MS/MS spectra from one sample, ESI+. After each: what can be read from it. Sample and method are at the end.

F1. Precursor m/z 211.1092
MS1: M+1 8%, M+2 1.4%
strong (>30%): 98.9838 [H4O4P+]
Result: Tentatively Di-n-butyl phosphate, CCCCOP(=O)(O)OCCCC (C8H19O4P, [M+H]+). Observed at 3.7 min. CE 30.
Ranked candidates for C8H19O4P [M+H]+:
  Di-n-butyl phosphate, CCCCOP(=O)(O)OCCCC: 0.62
  bis(2-methylpropyl) hydrogen phosphate, CC(C)COP(=O)(O)OCC(C)C: 0.05
  none of these: 0.33

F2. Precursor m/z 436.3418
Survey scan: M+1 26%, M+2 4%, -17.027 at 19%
strong (>30%): 149.0231 [C8H5O3+]
medium (5-30%): 57.0702 [C4H9+] 71.0855 [C5H11+] 92.0095 167.0347 209.9953 254.0220
weak (<5%): 60.0074 60.0305
Result: Ion C26H46NO4+, likely [M+NH4]+ of C26H42O4; structure open. Likely class: Benzene and substituted derivatives. Observed at 3.8 min. CE 30.
Ranked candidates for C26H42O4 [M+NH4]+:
  Dinonyl phthalate, CCCCCCCCCOC(=O)c1ccccc1C(=O)OCCCCCCCCC: 0.11
  Octyl decyl phthalate, CCCCCCCCCCOC(=O)c1ccccc1C(=O)OCCCCCCCC: 0.05
  1-O-heptyl 2-O-undecyl benzene-1,2-dicarboxylate, CCCCCCCCCCCOC(=O)c1ccccc1C(=O)OCCCCCCC: 0.04
  bis(2-ethylheptyl) benzene-1,2-dicarboxylate, CCCCCC(CC)COC(=O)c1ccccc1C(=O)OCC(CC)CCCCC: 0.03
  none of these: 0.77

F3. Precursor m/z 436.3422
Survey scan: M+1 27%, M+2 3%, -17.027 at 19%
strong (>30%): 149.0230 [C8H5O3+]
medium (5-30%): 57.0699 [C4H9+] 71.0855 [C5H11+] 145.0682 167.0331 [C8H7O4+]
Result: Ion C26H46NO4+, likely [M+NH4]+ of C26H42O4; structure open. Observed at 3.6 min. CE 30.
Ranked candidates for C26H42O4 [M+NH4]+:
  Dinonyl phthalate, CCCCCCCCCOC(=O)c1ccccc1C(=O)OCCCCCCCCC: 0.11
  Octyl decyl phthalate, CCCCCCCCCCOC(=O)c1ccccc1C(=O)OCCCCCCCC: 0.05
  1-O-heptyl 2-O-undecyl benzene-1,2-dicarboxylate, CCCCCCCCCCCOC(=O)c1ccccc1C(=O)OCCCCCCC: 0.04
  bis(2-ethylheptyl) benzene-1,2-dicarboxylate, CCCCCC(CC)COC(=O)c1ccccc1C(=O)OCC(CC)CCCCC: 0.03
  none of these: 0.77

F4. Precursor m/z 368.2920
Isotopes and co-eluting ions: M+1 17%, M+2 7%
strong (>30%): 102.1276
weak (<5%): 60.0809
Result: Formula candidates: C18H43NO4P+ 0.11. Fragments with one fitting formula: 102.1276 C6H16N+. Observed at 3.7 min. CE 30.

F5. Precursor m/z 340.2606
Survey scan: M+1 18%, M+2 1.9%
strong (>30%): 74.0961 [C4H12N+]
weak (<5%): 98.9841 [H4O4P+]
Result: Best ion formula, uncertain: C16H39NO4P+. Observed at 3.8 min. CE 30.

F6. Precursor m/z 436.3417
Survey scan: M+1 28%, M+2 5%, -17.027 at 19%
strong (>30%): 149.0231 [C8H5O3+]
medium (5-30%): 57.0699 [C4H9+] 71.0853 [C5H11+] 92.0088 164.8544 167.0331 [C8H7O4+]
weak (<5%): 51.9074
Result: Ion C26H46NO4+, likely [M+NH4]+ of C26H42O4; structure open. Observed at 3.9 min. CE 30.
Ranked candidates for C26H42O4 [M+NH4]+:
  Dinonyl phthalate, CCCCCCCCCOC(=O)c1ccccc1C(=O)OCCCCCCCCC: 0.11
  Octyl decyl phthalate, CCCCCCCCCCOC(=O)c1ccccc1C(=O)OCCCCCCCC: 0.05
  1-O-heptyl 2-O-undecyl benzene-1,2-dicarboxylate, CCCCCCCCCCCOC(=O)c1ccccc1C(=O)OCCCCCCC: 0.04
  bis(2-ethylheptyl) benzene-1,2-dicarboxylate, CCCCCC(CC)COC(=O)c1ccccc1C(=O)OCC(CC)CCCCC: 0.03
  none of these: 0.77

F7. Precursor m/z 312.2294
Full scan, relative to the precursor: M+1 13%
strong (>30%): 98.9841 [H4O4P+]
medium (5-30%): 155.0460 [C4H12O4P+] 211.1095 [C8H20O4P+] 267.1721 [C12H28O4P+ loss of C2H7N]
Result: Ion C14H35NO4P+, likely [M+NH4]+ of C14H31O4P; structure open. Observed at 3.7 min. CE 30.
Ranked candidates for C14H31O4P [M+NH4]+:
  dibutyl hexyl phosphate, CCCCCCOP(=O)(OCCCC)OCCCC: 0.11
  butyl ethyl octyl phosphate, CCCCCCCCOP(=O)(OCC)OCCCC: 0.04
  none of these: 0.85

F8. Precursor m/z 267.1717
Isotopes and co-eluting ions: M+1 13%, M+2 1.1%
strong (>30%): 98.9841 [H4O4P+]
medium (5-30%): 155.0460 [C4H12O4P+]
Result: [M+H]+ of C12H27O4P, probably Tributyl phosphate, CCCCOP(=O)(OCCCC)OCCCC. Observed at 4.1 min. CE 30.
Ranked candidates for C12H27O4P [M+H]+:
  Tributyl phosphate, CCCCOP(=O)(OCCCC)OCCCC: 0.75
  Triisobutyl phosphate, CC(C)COP(=O)(OCC(C)C)OCC(C)C: 0.06
  none of these: 0.19

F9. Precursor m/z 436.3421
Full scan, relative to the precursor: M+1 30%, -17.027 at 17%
strong (>30%): 149.0230 [C8H5O3+]
medium (5-30%): 57.0700 [C4H9+] 71.0854 [C5H11+] 167.0339 [C8H7O4+] 281.1704
weak (<5%): 55.9241 61.9011 102.8970 189.2381 207.9843
Result: Ion C26H46NO4+, likely [M+NH4]+ of C26H42O4; structure open. Observed at 3.5 min. CE 30.
Ranked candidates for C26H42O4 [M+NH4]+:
  Dinonyl phthalate, CCCCCCCCCOC(=O)c1ccccc1C(=O)OCCCCCCCCC: 0.11
  Octyl decyl phthalate, CCCCCCCCCCOC(=O)c1ccccc1C(=O)OCCCCCCCC: 0.05
  1-O-heptyl 2-O-undecyl benzene-1,2-dicarboxylate, CCCCCCCCCCCOC(=O)c1ccccc1C(=O)OCCCCCCC: 0.04
  bis(2-ethylheptyl) benzene-1,2-dicarboxylate, CCCCCC(CC)COC(=O)c1ccccc1C(=O)OCC(CC)CCCCC: 0.03
  none of these: 0.77

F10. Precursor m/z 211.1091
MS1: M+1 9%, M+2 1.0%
strong (>30%): 98.9841 [H4O4P+]
Result: Tentatively Di-n-butyl phosphate, CCCCOP(=O)(O)OCCCC (C8H19O4P, [M+H]+). Observed at 4.0 min. CE 30.
Ranked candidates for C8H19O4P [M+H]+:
  Di-n-butyl phosphate, CCCCOP(=O)(O)OCCCC: 0.62
  bis(2-methylpropyl) hydrogen phosphate, CC(C)COP(=O)(O)OCC(C)C: 0.05
  none of these: 0.33

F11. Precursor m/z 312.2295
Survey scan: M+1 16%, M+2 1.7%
strong (>30%): 98.9841 [H4O4P+]
medium (5-30%): 155.0460 [C4H12O4P+] 211.1085 [C8H20O4P+] 267.1706 [C12H28O4P+ loss of C2H7N]
Result: Ion C14H35NO4P+, likely [M+NH4]+ of C14H31O4P; structure open. Likely class: Organic phosphoric acids and derivatives. Observed at 4.1 min. CE 30.
Ranked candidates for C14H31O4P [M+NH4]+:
  dibutyl hexyl phosphate, CCCCCCOP(=O)(OCCCC)OCCCC: 0.11
  butyl ethyl octyl phosphate, CCCCCCCCOP(=O)(OCC)OCCCC: 0.04
  none of these: 0.85

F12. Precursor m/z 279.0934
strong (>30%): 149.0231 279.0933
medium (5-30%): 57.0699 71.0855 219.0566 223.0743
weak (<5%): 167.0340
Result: Best ion formula, uncertain: C18H16OP+. This scan alone may not settle the call. Some main peaks are unassigned, so the spectrum may be mixed. The spectrum may be mixed. Observed at 3.6 min. CE 30.

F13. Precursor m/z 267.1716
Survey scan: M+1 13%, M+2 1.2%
strong (>30%): 98.9841 [H4O4P+]
medium (5-30%): 155.0460 [C4H12O4P+]
Result: [M+H]+ of C12H27O4P, probably Tributyl phosphate, CCCCOP(=O)(OCCCC)OCCCC. Likely class: Organic phosphoric acids and derivatives. Observed at 4.2 min. CE 30.
Ranked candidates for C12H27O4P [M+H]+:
  Tributyl phosphate, CCCCOP(=O)(OCCCC)OCCCC: 0.75
  Triisobutyl phosphate, CC(C)COP(=O)(OCC(C)C)OCC(C)C: 0.06
  none of these: 0.19

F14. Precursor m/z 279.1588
strong (>30%): 149.0231 [C8H5O3+]
medium (5-30%): 71.0854 [C5H11+] 219.0560
weak (<5%): 57.0697 80.9478 223.0745
Result: Tentatively MEHP, CCCCC(CC)COC(=O)c1ccccc1C(=O)O (C16H22O4, [M+H]+). The spectrum may be mixed. Observed at 3.4 min. CE 30.
Ranked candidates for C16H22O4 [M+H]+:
  MEHP, CCCCC(CC)COC(=O)c1ccccc1C(=O)O: 0.64
  Octyl hydrogen phthalate, CCCCCCCCOC(=O)c1ccccc1C(=O)O: 0.04
  none of these: 0.32

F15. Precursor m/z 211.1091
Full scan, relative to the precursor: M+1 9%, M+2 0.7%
strong (>30%): 98.9841 [H4O4P+]
Result: Tentatively Di-n-butyl phosphate, CCCCOP(=O)(O)OCCCC (C8H19O4P, [M+H]+). Observed at 3.9 min. CE 30.
Ranked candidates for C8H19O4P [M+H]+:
  Di-n-butyl phosphate, CCCCOP(=O)(O)OCCCC: 0.62
  bis(2-methylpropyl) hydrogen phosphate, CC(C)COP(=O)(O)OCC(C)C: 0.05
  none of these: 0.33

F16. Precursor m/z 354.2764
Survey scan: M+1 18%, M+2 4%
strong (>30%): 88.1118 [C5H14N+]
Result: Best ion formula, uncertain: C19H41KNO2+. Another ion of the same compound would help confirm this. Observed at 4.1 min. CE 30.

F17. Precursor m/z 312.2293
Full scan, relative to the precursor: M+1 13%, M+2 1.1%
strong (>30%): 98.9840 [H4O4P+]
medium (5-30%): 155.0466 [C4H12O4P+] 211.1090 [C8H20O4P+]
weak (<5%): 267.1703 [C12H28O4P+ loss of C2H7N]
Result: Ion C14H35NO4P+, likely [M+NH4]+ of C14H31O4P; structure open. Likely class: Organic phosphoric acids and derivatives. Observed at 4.0 min. CE 30.
Ranked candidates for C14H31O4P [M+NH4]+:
  dibutyl hexyl phosphate, CCCCCCOP(=O)(OCCCC)OCCCC: 0.11
  butyl ethyl octyl phosphate, CCCCCCCCOP(=O)(OCC)OCCCC: 0.04
  none of these: 0.85

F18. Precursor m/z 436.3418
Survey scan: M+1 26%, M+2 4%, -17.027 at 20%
strong (>30%): 149.0231 [C8H5O3+]
medium (5-30%): 57.0698 [C4H9+] 71.0855 [C5H11+] 92.0115 98.9276 125.1196 137.9168 167.0338 [C8H7O4+] 253.0940
Result: Ion C26H46NO4+, likely [M+NH4]+ of C26H42O4; structure open. Observed at 4.0 min. CE 30.
Ranked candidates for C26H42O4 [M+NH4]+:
  Dinonyl phthalate, CCCCCCCCCOC(=O)c1ccccc1C(=O)OCCCCCCCCC: 0.11
  Octyl decyl phthalate, CCCCCCCCCCOC(=O)c1ccccc1C(=O)OCCCCCCCC: 0.05
  1-O-heptyl 2-O-undecyl benzene-1,2-dicarboxylate, CCCCCCCCCCCOC(=O)c1ccccc1C(=O)OCCCCCCC: 0.04
  bis(2-ethylheptyl) benzene-1,2-dicarboxylate, CCCCCC(CC)COC(=O)c1ccccc1C(=O)OCC(CC)CCCCC: 0.03
  none of these: 0.77

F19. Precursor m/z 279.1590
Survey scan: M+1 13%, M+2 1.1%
strong (>30%): 149.0231 [C8H5O3+]
medium (5-30%): 57.0699 [C4H9+] 71.0855 [C5H11+] 223.0747
weak (<5%): 80.9476 167.0338 219.0567
Result: Tentatively MEHP, CCCCC(CC)COC(=O)c1ccccc1C(=O)O (C16H22O4, [M+H]+). Likely class: Benzene and substituted derivatives. Observed at 3.6 min. CE 30.
Ranked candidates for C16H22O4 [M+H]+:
  MEHP, CCCCC(CC)COC(=O)c1ccccc1C(=O)O: 0.65
  Octyl hydrogen phthalate, CCCCCCCCOC(=O)c1ccccc1C(=O)O: 0.04
  none of these: 0.31

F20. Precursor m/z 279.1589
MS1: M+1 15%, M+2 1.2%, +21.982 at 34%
strong (>30%): 149.0230 [C8H5O3+]
medium (5-30%): 57.0700 [C4H9+]
Result: Tentatively Dibutyl phthalate, CCCCOC(=O)c1ccccc1C(=O)OCCCC or a related isomer (C16H22O4, [M+H]+). Likely class: Benzene and substituted derivatives. Observed at 4.2 min. CE 30.
Ranked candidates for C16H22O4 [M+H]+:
  Dibutyl phthalate, CCCCOC(=O)c1ccccc1C(=O)OCCCC: 0.55
  Diisobutyl phthalate, CC(C)COC(=O)c1ccccc1C(=O)OCC(C)C: 0.11
  none of these: 0.34

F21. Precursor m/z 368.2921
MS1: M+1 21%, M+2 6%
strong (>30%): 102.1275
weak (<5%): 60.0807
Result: Formula candidates: C18H43NO4P+ 0.12. Fragments with one fitting formula: 102.1275 C6H16N+. Observed at 4.1 min. CE 30.

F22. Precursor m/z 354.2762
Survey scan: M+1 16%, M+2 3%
strong (>30%): 88.1118 [C5H14N+]
Result: Ion C19H41KNO2+, likely [M+K]+ of C19H41NO2; structure open. Another ion of the same compound would help confirm this. Observed at 3.9 min. CE 30.

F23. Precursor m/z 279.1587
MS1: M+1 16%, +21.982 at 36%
strong (>30%): 149.0232 [C8H5O3+]
medium (5-30%): 57.0700 [C4H9+]
Result: Tentatively MEHP, CCCCC(CC)COC(=O)c1ccccc1C(=O)O (C16H22O4, [M+H]+). Observed at 3.9 min. CE 30.
Ranked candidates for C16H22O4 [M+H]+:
  MEHP, CCCCC(CC)COC(=O)c1ccccc1C(=O)O: 0.65
  Octyl hydrogen phthalate, CCCCCCCCOC(=O)c1ccccc1C(=O)O: 0.04
  none of these: 0.31

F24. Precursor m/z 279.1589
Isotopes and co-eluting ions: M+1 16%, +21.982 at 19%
strong (>30%): 149.0230 [C8H5O3+]
medium (5-30%): 57.0699 [C4H9+]
weak (<5%): 71.0855 80.9473 167.0331
Result: Tentatively MEHP, CCCCC(CC)COC(=O)c1ccccc1C(=O)O (C16H22O4, [M+H]+). Observed at 3.8 min. CE 30.
Ranked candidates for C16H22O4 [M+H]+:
  MEHP, CCCCC(CC)COC(=O)c1ccccc1C(=O)O: 0.65
  Octyl hydrogen phthalate, CCCCCCCCOC(=O)c1ccccc1C(=O)O: 0.04
  none of these: 0.31

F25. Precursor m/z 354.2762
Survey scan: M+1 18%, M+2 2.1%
strong (>30%): 88.1118 [C5H14N+]
Result: Best ion formula, uncertain: C19H41KNO2+. Another ion of the same compound would help confirm this. Observed at 4.0 min. CE 30.

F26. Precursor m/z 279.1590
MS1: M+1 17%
strong (>30%): 149.0231 [C8H5O3+]
medium (5-30%): 57.0699 [C4H9+] 219.0563
weak (<5%): 71.0853 80.9476 92.0083 167.0339 223.0744
Result: Tentatively MEHP, CCCCC(CC)COC(=O)c1ccccc1C(=O)O (C16H22O4, [M+H]+). This scan alone may not settle the call. Observed at 3.5 min. CE 30.
Ranked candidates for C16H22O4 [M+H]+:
  MEHP, CCCCC(CC)COC(=O)c1ccccc1C(=O)O: 0.62
  Octyl hydrogen phthalate, CCCCCCCCOC(=O)c1ccccc1C(=O)O: 0.03
  none of these: 0.35

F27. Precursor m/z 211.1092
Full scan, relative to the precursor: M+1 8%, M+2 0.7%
strong (>30%): 98.9841 [H4O4P+]
Result: Tentatively Di-n-butyl phosphate, CCCCOP(=O)(O)OCCCC (C8H19O4P, [M+H]+). Observed at 4.1 min. CE 30.
Ranked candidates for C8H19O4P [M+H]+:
  Di-n-butyl phosphate, CCCCOP(=O)(O)OCCCC: 0.62
  bis(2-methylpropyl) hydrogen phosphate, CC(C)COP(=O)(O)OCC(C)C: 0.05
  none of these: 0.33

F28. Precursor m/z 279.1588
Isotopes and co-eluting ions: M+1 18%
strong (>30%): 149.0230 [C8H5O3+]
medium (5-30%): 57.0699 [C4H9+]
weak (<5%): 71.0854 [C5H11+] 80.9478 219.0569 223.0745
Result: [M+H]+ of C16H22O4; probably Dibutyl phthalate, CCCCOC(=O)c1ccccc1C(=O)OCCCC or a near isomer. Likely class: Benzene and substituted derivatives. Observed at 3.7 min. CE 30.
Ranked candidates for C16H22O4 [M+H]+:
  Dibutyl phthalate, CCCCOC(=O)c1ccccc1C(=O)OCCCC: 0.80
  Diisobutyl phthalate, CC(C)COC(=O)c1ccccc1C(=O)OCC(C)C: 0.06
  none of these: 0.14

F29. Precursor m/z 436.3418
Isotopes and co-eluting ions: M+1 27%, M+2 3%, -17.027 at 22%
strong (>30%): 149.0231 [C8H5O3+]
medium (5-30%): 57.0700 [C4H9+] 71.0853 [C5H11+] 101.0638 106.0282 167.0338 [C8H7O4+] 272.8694
weak (<5%): 98.0011
Result: Ion C26H46NO4+, likely [M+NH4]+ of C26H42O4; structure open. Observed at 4.1 min. CE 30.
Ranked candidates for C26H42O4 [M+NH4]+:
  Dinonyl phthalate, CCCCCCCCCOC(=O)c1ccccc1C(=O)OCCCCCCCCC: 0.11
  Octyl decyl phthalate, CCCCCCCCCCOC(=O)c1ccccc1C(=O)OCCCCCCCC: 0.05
  1-O-heptyl 2-O-undecyl benzene-1,2-dicarboxylate, CCCCCCCCCCCOC(=O)c1ccccc1C(=O)OCCCCCCC: 0.04
  bis(2-ethylheptyl) benzene-1,2-dicarboxylate, CCCCCC(CC)COC(=O)c1ccccc1C(=O)OCC(CC)CCCCC: 0.03
  none of these: 0.77

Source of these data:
Organism or sample type: Mus musculus
Acquired on: Thermo Q Exactive Orbitrap
Preparation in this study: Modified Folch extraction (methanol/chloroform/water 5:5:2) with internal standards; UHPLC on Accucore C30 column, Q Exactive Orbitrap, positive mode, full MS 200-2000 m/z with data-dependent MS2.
This injection: genotype: wild type; strain: 3T3-L1; time: 96 h; material: differentiated adipocytes (cultured cells); dose: 100 uM; treatment: odd-chain fatty acid mix (FA 15:0, FA 17:0)
Title: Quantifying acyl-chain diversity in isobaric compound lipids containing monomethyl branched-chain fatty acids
